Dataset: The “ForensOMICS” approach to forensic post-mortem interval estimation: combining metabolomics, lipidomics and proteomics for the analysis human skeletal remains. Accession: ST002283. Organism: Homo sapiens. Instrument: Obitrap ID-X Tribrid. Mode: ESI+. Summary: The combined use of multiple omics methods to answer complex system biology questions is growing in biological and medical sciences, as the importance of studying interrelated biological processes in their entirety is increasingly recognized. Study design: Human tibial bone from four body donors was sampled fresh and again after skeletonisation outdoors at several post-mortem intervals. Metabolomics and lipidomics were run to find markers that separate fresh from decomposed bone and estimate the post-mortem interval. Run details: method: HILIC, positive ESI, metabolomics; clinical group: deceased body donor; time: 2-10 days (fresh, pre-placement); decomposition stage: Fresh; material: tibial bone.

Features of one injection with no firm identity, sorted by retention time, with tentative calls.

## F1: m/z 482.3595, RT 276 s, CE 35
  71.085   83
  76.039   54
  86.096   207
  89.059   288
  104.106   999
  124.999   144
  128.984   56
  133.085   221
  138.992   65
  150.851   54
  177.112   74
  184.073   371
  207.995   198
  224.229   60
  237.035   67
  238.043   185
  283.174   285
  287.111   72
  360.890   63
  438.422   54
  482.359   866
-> Likely formula C24H52NO6P ([M+H]+, ion C24H53NO6P+). Likely class: Glycerophospholipids. (p = 0.92).
Peaks:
  m/z 71.085 C5H11+
  m/z 76.039 C2H6NO2+
  m/z 86.096 C5H12N+
  m/z 104.106 C5H14NO+
  m/z 124.999 C2H6O4P+
  m/z 184.073 C5H15NO4P+
  m/z 482.359 C24H53NO6P+ precursor

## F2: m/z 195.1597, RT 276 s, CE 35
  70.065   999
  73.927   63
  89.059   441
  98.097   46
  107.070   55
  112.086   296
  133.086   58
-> Best ion formula, uncertain: C10H19N4+. (p = 0.78) The spectrum may be mixed.
Peaks:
  m/z 70.065 C4H8N+
  m/z 112.086 C5H10N3+

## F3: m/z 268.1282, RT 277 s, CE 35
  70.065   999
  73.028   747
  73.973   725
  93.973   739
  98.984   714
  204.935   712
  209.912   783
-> Best ion formula, uncertain: C12H18N3O4+. A better scan would help confirm this. Much of the strong signal is not assigned to this ion.

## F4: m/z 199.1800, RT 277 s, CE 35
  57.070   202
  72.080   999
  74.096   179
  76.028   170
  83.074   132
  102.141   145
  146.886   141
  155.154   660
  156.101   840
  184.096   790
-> Ion formula C11H23N2O+; adduct and structure open. Another ion of the same compound would help confirm this.

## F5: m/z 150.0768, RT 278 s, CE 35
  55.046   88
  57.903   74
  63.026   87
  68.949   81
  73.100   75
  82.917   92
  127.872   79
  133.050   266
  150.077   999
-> Likely formula C6H7N5 ([M+H]+, ion C6H8N5+).

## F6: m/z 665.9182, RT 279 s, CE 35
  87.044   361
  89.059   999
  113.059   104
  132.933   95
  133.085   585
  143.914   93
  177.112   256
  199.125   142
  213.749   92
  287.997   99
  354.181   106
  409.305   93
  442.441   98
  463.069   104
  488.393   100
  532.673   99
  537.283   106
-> No confident formula. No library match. The spectrum may be mixed.

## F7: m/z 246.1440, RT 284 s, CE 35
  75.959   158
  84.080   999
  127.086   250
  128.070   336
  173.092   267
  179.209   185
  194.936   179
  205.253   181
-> Best ion formula, uncertain: C10H20N3O4+. Likely class: Carboxylic acids and derivatives. (p = 0.87).
Peaks:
  m/z 84.080 C5H10N+
  m/z 127.086 C6H11N2O+
  m/z 128.070 C6H10NO2+
  m/z 173.092 C7H13N2O3+

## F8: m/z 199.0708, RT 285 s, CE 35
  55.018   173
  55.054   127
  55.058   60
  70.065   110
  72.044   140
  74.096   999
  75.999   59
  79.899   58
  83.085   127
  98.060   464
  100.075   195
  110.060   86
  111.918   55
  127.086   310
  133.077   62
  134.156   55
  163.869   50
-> Ion formula C8H11N2O4+; adduct and structure open. Another ion of the same compound would help confirm this. (p = 0.97).
Peaks:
  m/z 55.018 C3H3O+
  m/z 55.054 C4H7+
  m/z 70.065 C4H8N+
  m/z 72.044 C3H6NO+
  m/z 83.085 C6H11+
  m/z 98.060 C5H8NO+
  m/z 100.075 C5H10NO+
  m/z 110.060 C6H8NO+
  m/z 127.086 C6H11N2O+

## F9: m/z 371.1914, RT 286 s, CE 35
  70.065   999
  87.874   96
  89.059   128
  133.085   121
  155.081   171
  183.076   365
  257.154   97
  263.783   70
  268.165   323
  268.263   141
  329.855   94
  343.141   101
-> Best ion formula, uncertain: C16H27N4O6+. Another ion of the same compound would help confirm this. (p = 0.75) The spectrum may be mixed.
Peaks:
  m/z 70.065 C4H8N+
  m/z 89.059 C4H9O2+
  m/z 133.085 C6H13O3+
  m/z 155.081 C7H11N2O2+
  m/z 183.076 C8H11N2O3+
  m/z 268.165 C13H22N3O3+

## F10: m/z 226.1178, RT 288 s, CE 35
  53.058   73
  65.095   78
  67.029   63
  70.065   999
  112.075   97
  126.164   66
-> Best ion formula, uncertain: C10H16N3O3+. (p = 0.51).
Peaks:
  m/z 67.029 C3H3N2+
  m/z 70.065 C4H8N+
  m/z 112.075 C6H10NO+

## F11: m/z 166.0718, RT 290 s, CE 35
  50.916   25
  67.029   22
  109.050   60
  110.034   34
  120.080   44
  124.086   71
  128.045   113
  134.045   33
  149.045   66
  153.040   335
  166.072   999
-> Likely formula C6H7N5O ([M+H]+, ion C6H8N5O+).

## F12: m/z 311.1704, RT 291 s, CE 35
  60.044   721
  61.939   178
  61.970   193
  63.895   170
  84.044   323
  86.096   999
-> Best ion formula, uncertain: C14H23N4O4+. (p = 0.81).
Peaks:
  m/z 60.044 C2H6NO+
  m/z 84.044 C4H6NO+
  m/z 86.096 C5H12N+

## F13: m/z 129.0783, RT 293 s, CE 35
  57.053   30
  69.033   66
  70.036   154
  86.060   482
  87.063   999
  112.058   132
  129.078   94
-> No confident formula. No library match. The spectrum may be mixed.

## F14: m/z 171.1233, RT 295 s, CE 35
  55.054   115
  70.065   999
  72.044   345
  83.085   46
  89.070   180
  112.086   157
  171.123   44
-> Likely formula C7H14N4O ([M+H]+, ion C7H15N4O+). (p = 0.76) The spectrum may be mixed.
Peaks:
  m/z 55.054 C4H7+
  m/z 70.065 C4H8N+
  m/z 72.044 C3H6NO+
  m/z 89.070 C3H9N2O+
  m/z 112.086 C5H10N3+
  m/z 171.123 C7H15N4O+ precursor
Candidates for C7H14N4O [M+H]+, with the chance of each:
  CC(=O)NC1CCCN1C(=N)N (in silico): 14%
  CC(=O)NCCC1CN=C(N)N1: 6%
  CNC(=O)C1CCCN1C(=N)N (in silico): 3%
  N=C(N)N1CCCC1CC(N)=O (in silico): 3%
  not listed: 74%

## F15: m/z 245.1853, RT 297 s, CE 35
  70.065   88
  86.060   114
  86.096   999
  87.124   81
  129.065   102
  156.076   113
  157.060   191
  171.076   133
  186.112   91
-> Best ion formula, uncertain: C12H25N2O3+. Likely class: Carboxylic acids and derivatives. (p = 0.73) The spectrum may be mixed.
Peaks:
  m/z 70.065 C4H8N+
  m/z 86.060 C4H8NO+
  m/z 86.096 C5H12N+
  m/z 129.065 C5H9N2O2+
  m/z 186.112 C9H16NO3+
